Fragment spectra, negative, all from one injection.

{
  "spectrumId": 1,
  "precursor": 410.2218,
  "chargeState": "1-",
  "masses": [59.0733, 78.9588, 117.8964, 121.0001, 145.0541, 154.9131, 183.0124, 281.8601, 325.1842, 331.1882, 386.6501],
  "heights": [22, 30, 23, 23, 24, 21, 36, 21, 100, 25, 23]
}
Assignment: Ion formula probably C21H33ClN3O3-. This ion alone may not settle the call. It comes off at 9.5 min. Energy setting: 35.

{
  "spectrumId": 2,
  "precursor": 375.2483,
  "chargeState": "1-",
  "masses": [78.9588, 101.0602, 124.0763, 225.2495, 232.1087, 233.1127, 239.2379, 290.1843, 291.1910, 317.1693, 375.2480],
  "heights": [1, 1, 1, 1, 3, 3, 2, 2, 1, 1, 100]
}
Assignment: Ion formula probably C21H32N3O3-. The selected precursor is its M+1 isotope peak. It comes off at 9.5 min. Energy setting: 35.

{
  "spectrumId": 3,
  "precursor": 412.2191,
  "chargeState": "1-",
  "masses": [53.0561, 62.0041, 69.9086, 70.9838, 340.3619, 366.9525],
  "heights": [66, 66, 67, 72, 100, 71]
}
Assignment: Ion formula probably C21H33ClN3O3-. The selected precursor is its M+2 isotope peak. It comes off at 9.5 min. Energy setting: 35.

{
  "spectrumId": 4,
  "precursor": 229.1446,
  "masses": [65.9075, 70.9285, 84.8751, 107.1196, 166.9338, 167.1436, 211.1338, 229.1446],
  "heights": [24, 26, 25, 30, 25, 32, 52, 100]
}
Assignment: [M-H]- of C12H22O4; a weak lead is Dodecanedioic acid, O=C(O)CCCCCCCCCCC(=O)O or something close to it. It comes off at 9.5 min. Energy setting: 35.

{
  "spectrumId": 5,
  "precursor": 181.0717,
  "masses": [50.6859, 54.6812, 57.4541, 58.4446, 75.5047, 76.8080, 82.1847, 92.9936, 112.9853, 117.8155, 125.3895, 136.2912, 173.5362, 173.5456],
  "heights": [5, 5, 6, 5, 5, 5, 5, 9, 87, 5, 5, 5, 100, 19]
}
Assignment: Ion formula probably C6H13O6-. A better scan would help confirm this. Much of the strong signal is not assigned to this ion. It comes off at 9.5 min. Energy setting: 35.

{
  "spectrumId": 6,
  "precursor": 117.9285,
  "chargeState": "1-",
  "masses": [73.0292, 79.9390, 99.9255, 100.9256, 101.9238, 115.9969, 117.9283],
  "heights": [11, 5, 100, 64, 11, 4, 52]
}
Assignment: Reads as inorganic or metal-containing ion. (p = 0.80). It comes off at 9.5 min. Energy setting: 35.

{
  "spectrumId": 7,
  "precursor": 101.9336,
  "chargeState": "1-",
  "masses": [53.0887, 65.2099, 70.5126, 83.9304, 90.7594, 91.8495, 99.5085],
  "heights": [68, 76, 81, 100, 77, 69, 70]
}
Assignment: Reads as inorganic or metal-containing ion. A better scan would help confirm this. (p = 0.78). It comes off at 9.5 min. Energy setting: 35.

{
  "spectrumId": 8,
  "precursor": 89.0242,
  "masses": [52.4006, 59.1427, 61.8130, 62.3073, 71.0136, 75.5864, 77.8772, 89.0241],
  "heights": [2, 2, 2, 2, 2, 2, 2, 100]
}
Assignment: Composition C3H5O3-; not identified further. A better scan would help confirm this. It comes off at 9.5 min. Energy setting: 35.

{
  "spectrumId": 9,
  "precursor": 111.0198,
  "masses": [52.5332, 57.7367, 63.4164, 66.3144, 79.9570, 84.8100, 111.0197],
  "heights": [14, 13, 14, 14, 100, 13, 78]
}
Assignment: Reads as inorganic or metal-containing ion. A better scan would help confirm this. (p = 0.78). It comes off at 9.5 min. Energy setting: 35.

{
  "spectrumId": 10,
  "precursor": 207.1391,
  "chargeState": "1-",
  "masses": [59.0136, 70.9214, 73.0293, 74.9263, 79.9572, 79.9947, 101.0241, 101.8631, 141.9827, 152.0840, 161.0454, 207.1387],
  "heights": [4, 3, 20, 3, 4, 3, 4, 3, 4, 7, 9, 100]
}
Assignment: Likely formula C13H20O2 ([M-H]-, ion C13H19O2-). It comes off at 9.6 min. Energy setting: 35.

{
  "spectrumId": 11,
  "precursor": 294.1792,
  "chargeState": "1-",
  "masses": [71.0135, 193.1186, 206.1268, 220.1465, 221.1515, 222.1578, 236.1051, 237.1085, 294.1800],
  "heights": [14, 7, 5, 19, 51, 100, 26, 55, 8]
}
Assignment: Composition C17H25O4-; not identified further. The selected precursor is its M+1 isotope peak. It comes off at 9.6 min. Energy setting: 35.

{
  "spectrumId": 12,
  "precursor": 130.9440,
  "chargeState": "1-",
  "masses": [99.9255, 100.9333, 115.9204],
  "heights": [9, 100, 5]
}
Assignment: Reads as inorganic or metal-containing ion. (p = 0.80). It comes off at 9.6 min. Energy setting: 35.

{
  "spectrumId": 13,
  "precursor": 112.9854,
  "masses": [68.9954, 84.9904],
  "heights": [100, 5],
  "label": ["CF3- (CO2 lost)", "CF3O- (CO lost)"]
}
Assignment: Likely Trifluoroacetic acid, O=C(O)C(F)(F)F (C2HF3O2, [M-H]-). Likely class: Carboxylic acids and derivatives. (p = 0.81). It comes off at 9.6 min. Energy setting: 35.
Candidates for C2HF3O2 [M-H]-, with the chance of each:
81% Trifluoroacetic acid, O=C(O)C(F)(F)F
19% not listed

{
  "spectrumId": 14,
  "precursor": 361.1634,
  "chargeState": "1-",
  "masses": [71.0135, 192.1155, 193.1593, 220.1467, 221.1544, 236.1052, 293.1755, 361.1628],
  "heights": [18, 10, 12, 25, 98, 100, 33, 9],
  "label": ["C3H3O2-", "", "C13H21O-", "C14H20O2-•", "C14H21O2-", "C13H16O4-•", "C17H25O4- (CHNaO2 lost)", "C18H26NaO6- (precursor)"]
}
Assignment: [M-H+HCOONa]- of C17H26O4; best candidate, uncertain: CC(C)(C)C1=CC(O)(CCC(=O)O)C=C(C(C)(C)C)C1=O. This ion alone may not settle the call. (p = 0.64). It comes off at 9.6 min. Energy setting: 35.

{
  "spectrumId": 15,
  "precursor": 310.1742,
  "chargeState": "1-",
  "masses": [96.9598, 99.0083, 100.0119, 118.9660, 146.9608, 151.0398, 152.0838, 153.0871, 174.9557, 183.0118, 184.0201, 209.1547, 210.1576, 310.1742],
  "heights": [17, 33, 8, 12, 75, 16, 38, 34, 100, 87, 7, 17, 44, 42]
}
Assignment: Composition C17H25O5-; not identified further. The selected precursor is its M+1 isotope peak. It comes off at 9.6 min. Energy setting: 35.

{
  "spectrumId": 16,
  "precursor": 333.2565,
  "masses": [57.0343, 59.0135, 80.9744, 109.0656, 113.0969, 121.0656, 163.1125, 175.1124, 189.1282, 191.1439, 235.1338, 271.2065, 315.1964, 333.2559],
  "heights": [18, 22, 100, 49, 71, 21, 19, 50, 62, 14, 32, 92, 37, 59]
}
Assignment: Ion formula probably C18H38O3P-. The spectrum may be mixed. It comes off at 9.6 min. Energy setting: 35.

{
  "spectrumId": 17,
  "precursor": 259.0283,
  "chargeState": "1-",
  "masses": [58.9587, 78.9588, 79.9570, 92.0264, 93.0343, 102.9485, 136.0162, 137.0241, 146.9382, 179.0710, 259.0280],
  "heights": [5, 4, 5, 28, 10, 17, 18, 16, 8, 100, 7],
  "label": ["", "", "", "C6H4O-•", "C6H5O-", "", "C7H4O3-•", "C7H5O3-", "", "C10H11O3- from *Oc1ccc(C(=O)OCCC)cc1", "C10H11O6S- (precursor)"]
}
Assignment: Likely propyl 4-hydroxybenzoate sulfate, CCCOC(=O)c1ccc(OS(=O)(=O)O)cc1 (C10H12O6S, [M-H]-). Likely class: Benzene and substituted derivatives. (p = 0.76). It comes off at 9.6 min. Energy setting: 35.
Candidates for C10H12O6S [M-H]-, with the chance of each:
76% propyl 4-hydroxybenzoate sulfate, CCCOC(=O)c1ccc(OS(=O)(=O)O)cc1
24% not listed

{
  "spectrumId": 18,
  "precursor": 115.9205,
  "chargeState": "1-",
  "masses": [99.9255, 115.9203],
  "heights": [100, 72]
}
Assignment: Reads as inorganic or metal-containing ion. (p = 0.65). It comes off at 9.7 min. Energy setting: 35.

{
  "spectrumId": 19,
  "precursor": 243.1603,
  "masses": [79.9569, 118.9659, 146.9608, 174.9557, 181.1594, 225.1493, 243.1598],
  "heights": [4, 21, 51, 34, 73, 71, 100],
  "label": ["", "", "", "", "C12H21O- (CH2O3 lost)", "C13H21O3- (H2O lost)", "C13H23O4- (precursor)"]
}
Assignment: [M-H]- of C13H24O4; probably Brassylic acid, O=C(O)CCCCCCCCCCCC(=O)O or a near isomer. Likely class: Fatty Acyls. (p = 0.76). It comes off at 9.7 min. Energy setting: 35.
Candidates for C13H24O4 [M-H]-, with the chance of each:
76% Brassylic acid, O=C(O)CCCCCCCCCCCC(=O)O
24% not listed

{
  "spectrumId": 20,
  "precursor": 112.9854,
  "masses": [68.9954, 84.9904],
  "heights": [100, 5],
  "label": ["CF3- (CO2 lost)", "CF3O- (CO lost)"]
}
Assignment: Likely Trifluoroacetic acid, O=C(O)C(F)(F)F (C2HF3O2, [M-H]-). (p = 0.81). It comes off at 9.7 min. Energy setting: 35.
Candidates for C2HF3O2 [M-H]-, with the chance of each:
81% Trifluoroacetic acid, O=C(O)C(F)(F)F
19% not listed

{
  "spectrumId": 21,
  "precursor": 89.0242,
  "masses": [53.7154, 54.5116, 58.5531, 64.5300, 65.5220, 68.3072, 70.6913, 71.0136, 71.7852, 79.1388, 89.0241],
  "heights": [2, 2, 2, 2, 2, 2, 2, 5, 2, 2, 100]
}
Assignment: Composition C3H5O3-; not identified further. A better scan would help confirm this. It comes off at 9.7 min. Energy setting: 35.

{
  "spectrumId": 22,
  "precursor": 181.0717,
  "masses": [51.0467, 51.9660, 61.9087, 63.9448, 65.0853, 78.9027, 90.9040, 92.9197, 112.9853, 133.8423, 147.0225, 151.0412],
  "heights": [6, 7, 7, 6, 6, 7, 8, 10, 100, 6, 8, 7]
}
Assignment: Ion formula probably C6H13O6-. A better scan would help confirm this. Much of the strong signal is not assigned to this ion. It comes off at 9.7 min. Energy setting: 35.

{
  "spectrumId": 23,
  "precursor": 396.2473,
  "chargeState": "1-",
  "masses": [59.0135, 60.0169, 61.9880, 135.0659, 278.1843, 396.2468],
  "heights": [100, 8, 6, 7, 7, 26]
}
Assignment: [M-H]- of C22H36O6; best candidate, uncertain: CC(C)(C)c1cc(CCC(=O)OCC(CO)(CO)CO)cc(C(C)(C)C)c1O. The selected precursor is its M+1 isotope peak. (p = 0.68). It comes off at 9.7 min. Energy setting: 35.

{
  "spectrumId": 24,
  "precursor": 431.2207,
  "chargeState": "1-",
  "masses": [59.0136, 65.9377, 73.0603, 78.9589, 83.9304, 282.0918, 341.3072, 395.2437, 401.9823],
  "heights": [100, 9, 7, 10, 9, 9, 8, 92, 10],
  "label": ["C2H3O2-", "", "", "CClO2-", "", "", "", "C22H35O6- (HCl lost)", ""]
}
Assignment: Ion formula probably C22H36ClO6-. (p = 0.81). It comes off at 9.7 min. Energy setting: 35.

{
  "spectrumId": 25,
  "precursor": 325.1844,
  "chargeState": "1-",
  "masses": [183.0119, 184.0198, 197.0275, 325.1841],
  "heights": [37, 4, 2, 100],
  "label": ["C8H7O3S-", "C8H8O3S-•", "C9H9O3S-", "C18H29O3S- (precursor)"]
}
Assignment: [M-H]- of C18H30O3S; a weak lead is 4-dodecan-6-ylbenzenesulfonic acid, CCCCCCC(CCCCC)c1ccc(S(=O)(=O)O)cc1 or something close to it. (p = 0.52). It comes off at 9.7 min. Energy setting: 35.
Candidates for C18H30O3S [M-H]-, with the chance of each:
30% 4-dodecan-3-ylbenzenesulfonic acid, CCCCCCCCCC(CC)c1ccc(S(=O)(=O)O)cc1
9% 4-dodecan-2-ylbenzenesulfonic acid, CCCCCCCCCCC(C)c1ccc(S(=O)(=O)O)cc1
3% 4-dodecan-6-ylbenzenesulfonic acid, CCCCCCC(CCCCC)c1ccc(S(=O)(=O)O)cc1
3% 4-(4,6,8-trimethylnonan-3-yl)benzenesulfonic acid, CCC(c1ccc(S(=O)(=O)O)cc1)C(C)CC(C)CC(C)C
55% not listed

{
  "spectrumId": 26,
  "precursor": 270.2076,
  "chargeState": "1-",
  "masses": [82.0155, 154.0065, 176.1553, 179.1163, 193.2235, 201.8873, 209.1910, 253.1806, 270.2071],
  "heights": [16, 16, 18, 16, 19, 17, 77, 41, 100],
  "label": ["", "", "", "", "", "", "C14H25O- (CH3NO2 lost)", "C15H25O3- (NH3 lost)", "C15H28NO3- (precursor)"]
}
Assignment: Ion formula probably C15H28NO3-. (p = 0.89). It comes off at 9.8 min. Energy setting: 35.

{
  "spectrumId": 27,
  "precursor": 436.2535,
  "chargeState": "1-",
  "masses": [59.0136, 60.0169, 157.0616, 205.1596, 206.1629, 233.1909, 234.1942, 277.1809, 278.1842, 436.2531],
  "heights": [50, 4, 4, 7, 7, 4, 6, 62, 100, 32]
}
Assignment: Likely formula C23H36N2O6 ([M-H]-, ion C23H35N2O6-). Likely class: Carboxylic acids and derivatives. The selected precursor is its M+1 isotope peak. (p = 0.90). It comes off at 9.8 min. Energy setting: 35.

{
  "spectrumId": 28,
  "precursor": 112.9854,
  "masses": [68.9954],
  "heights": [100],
  "label": ["CF3- (CO2 lost)"]
}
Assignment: Ion formula probably C2F3O2-. Likely class: Carboxylic acids and derivatives. (p = 0.54). It comes off at 9.8 min. Energy setting: 35.
Candidates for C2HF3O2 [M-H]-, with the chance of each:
49% Trifluoroacetic acid, O=C(O)C(F)(F)F
51% not listed

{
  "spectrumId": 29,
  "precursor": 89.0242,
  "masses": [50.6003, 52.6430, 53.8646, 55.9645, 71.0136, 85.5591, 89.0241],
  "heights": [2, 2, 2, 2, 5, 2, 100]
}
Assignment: Composition C3H5O3-; not identified further. A better scan would help confirm this. It comes off at 9.8 min. Energy setting: 35.

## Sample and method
Organism: Homo sapiens
MS platform: Thermo Fusion Tribrid Orbitrap
Preparation in this study: Biopsies (~5 mg) homogenised in 80% methanol, centrifuged, dried, reconstituted in 15% acetonitrile; reversed-phase UPLC CSH C18 on Orbitrap Fusion Tribrid, untargeted LC-MS.
Treatment: none (non-IBD control)
Material: colon biopsy
Clinical group: non-IBD control
Sample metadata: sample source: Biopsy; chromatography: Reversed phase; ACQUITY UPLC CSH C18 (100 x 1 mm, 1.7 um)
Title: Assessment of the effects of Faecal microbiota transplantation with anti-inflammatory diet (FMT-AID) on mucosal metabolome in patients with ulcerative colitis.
